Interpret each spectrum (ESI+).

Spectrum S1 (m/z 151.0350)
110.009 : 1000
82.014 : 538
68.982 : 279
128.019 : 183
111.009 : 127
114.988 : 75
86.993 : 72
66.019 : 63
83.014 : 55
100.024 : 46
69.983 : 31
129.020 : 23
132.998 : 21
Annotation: Tentative formulas, best first: C3H7N2O5+, score 0.14. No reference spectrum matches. Retention 1.0 min.

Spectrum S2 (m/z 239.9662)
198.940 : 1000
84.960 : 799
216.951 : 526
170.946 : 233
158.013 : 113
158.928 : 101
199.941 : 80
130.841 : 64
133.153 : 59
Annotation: Likely inorganic or metal-containing ion. This scan alone may not settle the call. Retention 1.0 min.

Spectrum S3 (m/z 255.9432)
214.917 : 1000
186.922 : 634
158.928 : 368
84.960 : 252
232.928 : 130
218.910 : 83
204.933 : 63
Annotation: Likely inorganic or metal-containing ion. Retention 1.0 min.

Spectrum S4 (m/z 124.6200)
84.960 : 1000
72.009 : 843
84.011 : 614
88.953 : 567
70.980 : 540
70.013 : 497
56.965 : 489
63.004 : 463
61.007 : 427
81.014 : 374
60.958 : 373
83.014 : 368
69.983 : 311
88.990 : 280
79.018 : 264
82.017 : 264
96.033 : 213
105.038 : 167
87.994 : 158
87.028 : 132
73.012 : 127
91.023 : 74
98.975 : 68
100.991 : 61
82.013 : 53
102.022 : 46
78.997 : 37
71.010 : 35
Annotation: Formula: undetermined. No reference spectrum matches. Retention 1.0 min.

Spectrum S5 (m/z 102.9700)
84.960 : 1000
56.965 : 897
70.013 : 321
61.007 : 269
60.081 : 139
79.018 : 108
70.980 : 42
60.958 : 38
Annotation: Neutral losses: H2O to 84.960, CH2O2 to 56.965. Formula: undetermined. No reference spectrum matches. Retention 1.1 min.

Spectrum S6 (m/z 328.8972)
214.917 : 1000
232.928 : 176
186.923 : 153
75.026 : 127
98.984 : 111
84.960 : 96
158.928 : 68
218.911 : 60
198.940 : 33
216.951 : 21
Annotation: Likely inorganic or metal-containing ion. Retention 1.1 min.

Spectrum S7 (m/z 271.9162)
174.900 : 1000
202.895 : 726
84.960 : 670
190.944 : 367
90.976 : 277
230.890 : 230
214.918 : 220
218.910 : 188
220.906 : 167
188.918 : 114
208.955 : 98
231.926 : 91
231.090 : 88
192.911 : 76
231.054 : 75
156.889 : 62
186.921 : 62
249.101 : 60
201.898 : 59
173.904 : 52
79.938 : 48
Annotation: Likely inorganic or metal-containing ion. Retention 1.1 min.

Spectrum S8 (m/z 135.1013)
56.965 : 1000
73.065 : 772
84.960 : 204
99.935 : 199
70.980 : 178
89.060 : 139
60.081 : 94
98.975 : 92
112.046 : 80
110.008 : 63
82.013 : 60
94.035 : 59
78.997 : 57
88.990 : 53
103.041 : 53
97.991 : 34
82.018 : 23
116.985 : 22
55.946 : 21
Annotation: Ion formula C6H15O3+; adduct and structure open. Retention 1.1 min.

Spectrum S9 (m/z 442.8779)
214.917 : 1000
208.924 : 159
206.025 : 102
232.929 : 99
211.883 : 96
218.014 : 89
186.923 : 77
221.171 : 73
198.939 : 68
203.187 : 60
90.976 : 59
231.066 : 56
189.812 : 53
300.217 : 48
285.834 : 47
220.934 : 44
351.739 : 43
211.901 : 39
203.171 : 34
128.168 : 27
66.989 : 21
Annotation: Likely inorganic or metal-containing ion. This scan alone may not settle the call. Retention 1.1 min.

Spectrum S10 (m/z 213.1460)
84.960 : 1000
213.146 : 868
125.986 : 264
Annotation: Likely inorganic or metal-containing ion. This scan alone may not settle the call. Retention 1.2 min.

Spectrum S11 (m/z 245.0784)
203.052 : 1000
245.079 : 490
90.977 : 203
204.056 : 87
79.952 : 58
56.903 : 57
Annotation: Ion formula C12H14NaO4+; adduct and structure open. Another ion of the same compound would help confirm this. Much of the strong signal is not assigned to this ion. Retention 1.2 min.

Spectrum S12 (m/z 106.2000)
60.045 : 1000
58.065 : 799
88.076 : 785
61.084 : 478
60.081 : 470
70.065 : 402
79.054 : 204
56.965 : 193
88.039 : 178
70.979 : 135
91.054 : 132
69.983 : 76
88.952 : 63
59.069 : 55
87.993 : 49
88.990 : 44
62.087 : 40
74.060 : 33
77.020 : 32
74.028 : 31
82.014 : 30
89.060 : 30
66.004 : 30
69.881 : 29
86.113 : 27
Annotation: Formula: undetermined. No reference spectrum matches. Retention 1.2 min.

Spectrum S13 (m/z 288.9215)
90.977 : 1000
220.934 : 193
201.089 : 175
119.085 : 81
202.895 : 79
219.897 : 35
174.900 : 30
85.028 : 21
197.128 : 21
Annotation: Likely inorganic or metal-containing ion. Retention 1.3 min.

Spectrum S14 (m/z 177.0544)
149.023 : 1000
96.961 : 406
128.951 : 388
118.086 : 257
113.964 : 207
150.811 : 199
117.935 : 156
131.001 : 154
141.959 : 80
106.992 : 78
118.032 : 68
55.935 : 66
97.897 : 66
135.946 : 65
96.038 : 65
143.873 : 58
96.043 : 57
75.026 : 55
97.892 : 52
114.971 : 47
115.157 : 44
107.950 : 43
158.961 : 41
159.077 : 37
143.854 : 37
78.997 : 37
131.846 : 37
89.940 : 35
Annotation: [M+H-H2O]+ of C10H10O4; probably Monoethyl phthalate, CCOC(=O)c1ccccc1C(=O)O or a near isomer. Much of the strong signal is not assigned to this ion. Retention 1.3 min.

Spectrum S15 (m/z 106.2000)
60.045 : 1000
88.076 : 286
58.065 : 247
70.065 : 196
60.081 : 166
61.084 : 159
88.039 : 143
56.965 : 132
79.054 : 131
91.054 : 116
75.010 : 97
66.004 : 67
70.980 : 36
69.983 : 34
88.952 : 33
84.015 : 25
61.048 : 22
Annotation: Formula: undetermined. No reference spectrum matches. Retention 1.3 min.

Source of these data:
Organisms in the study include: Bacteria, Fungi
Acquired on: Q Exactive Plus
Study design: Thirty wood species were naturally inoculated, wetted and held at high humidity to study how wood extractive chemistry relates to microbial growth. Wood shavings and surface swab extracts were profiled by reverse phase LC-MS/MS.
Sample metadata: method: reverse phase LC-MS/MS, Q Exactive Plus; extract: 50% methanol soak; material: wood shavings extract
Study: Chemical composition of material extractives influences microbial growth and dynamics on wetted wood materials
